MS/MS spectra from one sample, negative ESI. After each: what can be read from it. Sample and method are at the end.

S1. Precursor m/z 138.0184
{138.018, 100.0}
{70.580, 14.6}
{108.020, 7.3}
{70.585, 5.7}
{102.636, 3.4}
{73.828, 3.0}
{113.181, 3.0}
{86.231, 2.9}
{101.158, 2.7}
Likely inorganic or metal-containing ion. This scan alone may not settle the call. Estimated probability 0.78. RT = 34.9 min CE 21.5.

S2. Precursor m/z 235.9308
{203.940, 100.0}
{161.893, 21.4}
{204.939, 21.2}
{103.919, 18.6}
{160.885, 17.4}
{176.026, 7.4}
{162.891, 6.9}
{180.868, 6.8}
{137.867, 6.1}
Likely inorganic or metal-containing ion. Estimated probability 0.80. The spectrum may be mixed. RT = 34.9 min CE 21.5.

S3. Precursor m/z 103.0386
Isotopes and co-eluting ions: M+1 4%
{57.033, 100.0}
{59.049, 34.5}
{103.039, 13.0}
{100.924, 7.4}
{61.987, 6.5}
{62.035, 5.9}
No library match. No formula scored well. Precursor loses CO2 to 59.049, CH2O2 to 57.033. RT = 34.9 min CE 21.5.

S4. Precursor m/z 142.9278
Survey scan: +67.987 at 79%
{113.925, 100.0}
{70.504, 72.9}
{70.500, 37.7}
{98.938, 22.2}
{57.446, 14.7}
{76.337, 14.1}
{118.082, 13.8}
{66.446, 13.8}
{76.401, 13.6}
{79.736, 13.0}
Likely inorganic or metal-containing ion. This scan alone may not settle the call. Estimated probability 0.78. RT = 34.9 min CE 21.5.

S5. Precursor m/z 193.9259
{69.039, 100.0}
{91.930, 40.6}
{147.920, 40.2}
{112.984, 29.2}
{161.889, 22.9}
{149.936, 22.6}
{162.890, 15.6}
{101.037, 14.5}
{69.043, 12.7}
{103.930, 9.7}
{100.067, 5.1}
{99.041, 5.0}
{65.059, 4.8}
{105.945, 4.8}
Likely inorganic or metal-containing ion. Estimated probability 0.80. The spectrum may be mixed. RT = 34.9 min CE 21.5.

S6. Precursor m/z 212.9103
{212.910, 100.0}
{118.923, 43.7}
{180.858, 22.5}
Likely inorganic or metal-containing ion. Estimated probability 0.80. RT = 34.9 min CE 21.5.

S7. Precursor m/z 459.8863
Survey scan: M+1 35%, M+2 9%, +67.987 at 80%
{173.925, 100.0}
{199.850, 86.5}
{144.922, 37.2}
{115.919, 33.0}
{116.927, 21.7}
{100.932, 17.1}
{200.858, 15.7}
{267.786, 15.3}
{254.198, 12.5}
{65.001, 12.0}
Likely inorganic or metal-containing ion. Estimated probability 0.80. RT = 34.9 min CE 21.5.

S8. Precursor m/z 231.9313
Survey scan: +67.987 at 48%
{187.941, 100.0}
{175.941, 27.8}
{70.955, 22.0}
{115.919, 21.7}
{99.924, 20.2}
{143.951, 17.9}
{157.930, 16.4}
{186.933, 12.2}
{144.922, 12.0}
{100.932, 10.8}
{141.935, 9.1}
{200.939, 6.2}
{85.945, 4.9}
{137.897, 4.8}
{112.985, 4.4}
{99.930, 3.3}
Likely inorganic or metal-containing ion. Estimated probability 0.80. RT = 35.0 min CE 21.5.

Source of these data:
Organism or sample type: Solanum lycopersicum
Instrument: Thermo Q Exactive Plus Orbitrap
Study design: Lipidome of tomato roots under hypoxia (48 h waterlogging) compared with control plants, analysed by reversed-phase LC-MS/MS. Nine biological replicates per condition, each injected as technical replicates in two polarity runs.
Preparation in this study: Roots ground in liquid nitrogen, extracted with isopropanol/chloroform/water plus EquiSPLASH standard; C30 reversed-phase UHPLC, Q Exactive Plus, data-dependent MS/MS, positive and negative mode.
This injection: extract: isopropanol/chloroform/methanol lipid extraction; treatment: hypoxia (48 h waterlogging); strain: Moneymaker; material: roots; method: C30 reversed phase, negative mode
Dataset: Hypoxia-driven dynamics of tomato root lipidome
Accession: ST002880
